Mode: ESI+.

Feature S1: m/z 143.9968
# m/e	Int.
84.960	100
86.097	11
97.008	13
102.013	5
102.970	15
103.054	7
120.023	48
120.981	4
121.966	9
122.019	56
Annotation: Likely inorganic or metal-containing ion. This scan alone may not settle the call. Estimated probability 0.78. Elutes at 0.6 min.

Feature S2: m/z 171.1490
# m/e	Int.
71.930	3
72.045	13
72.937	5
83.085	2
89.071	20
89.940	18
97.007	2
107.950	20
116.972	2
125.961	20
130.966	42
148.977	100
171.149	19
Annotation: Tentative composition C9H19N2O+. Some main peaks are unassigned, so the spectrum may be mixed. Elutes at 0.2 min.

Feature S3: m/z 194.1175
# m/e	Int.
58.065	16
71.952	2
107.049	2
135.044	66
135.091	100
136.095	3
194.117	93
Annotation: Tentative composition C11H16NO2+. Elutes at 0.6 min.

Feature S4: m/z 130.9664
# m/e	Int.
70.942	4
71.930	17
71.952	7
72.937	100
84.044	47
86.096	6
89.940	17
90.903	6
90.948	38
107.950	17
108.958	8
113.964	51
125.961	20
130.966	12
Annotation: Likely inorganic or metal-containing ion. Estimated probability 0.80. Elutes at 0.7 min.

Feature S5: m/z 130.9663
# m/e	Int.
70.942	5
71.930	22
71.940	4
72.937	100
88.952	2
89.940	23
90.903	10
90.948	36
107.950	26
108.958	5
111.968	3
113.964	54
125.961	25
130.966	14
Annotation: Likely inorganic or metal-containing ion. Estimated probability 0.80. Elutes at 0.0 min.

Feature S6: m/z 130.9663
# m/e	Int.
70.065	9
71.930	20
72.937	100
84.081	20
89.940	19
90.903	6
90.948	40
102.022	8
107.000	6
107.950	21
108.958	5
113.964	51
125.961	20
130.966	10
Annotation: Likely inorganic or metal-containing ion. Estimated probability 0.80. Elutes at 0.2 min.

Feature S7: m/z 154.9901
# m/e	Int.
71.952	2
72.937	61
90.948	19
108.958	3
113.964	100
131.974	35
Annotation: Likely inorganic or metal-containing ion. Estimated probability 0.80. Elutes at 0.7 min.

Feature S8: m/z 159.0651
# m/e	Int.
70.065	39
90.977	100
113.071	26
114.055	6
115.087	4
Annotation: Likely inorganic or metal-containing ion. This scan alone may not settle the call. Estimated probability 0.78. Elutes at 0.2 min.

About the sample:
Organism or sample type: Rattus
Acquired on: Q Exactive
Preparation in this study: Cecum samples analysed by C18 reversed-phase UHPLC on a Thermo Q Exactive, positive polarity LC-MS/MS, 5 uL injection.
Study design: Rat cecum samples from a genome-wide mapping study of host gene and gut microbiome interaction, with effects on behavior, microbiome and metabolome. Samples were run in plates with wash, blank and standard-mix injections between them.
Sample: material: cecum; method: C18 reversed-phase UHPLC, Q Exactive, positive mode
Dataset: SEED - Rat Cecum
Keywords: SEED, CMI, rat, cecum
MassIVE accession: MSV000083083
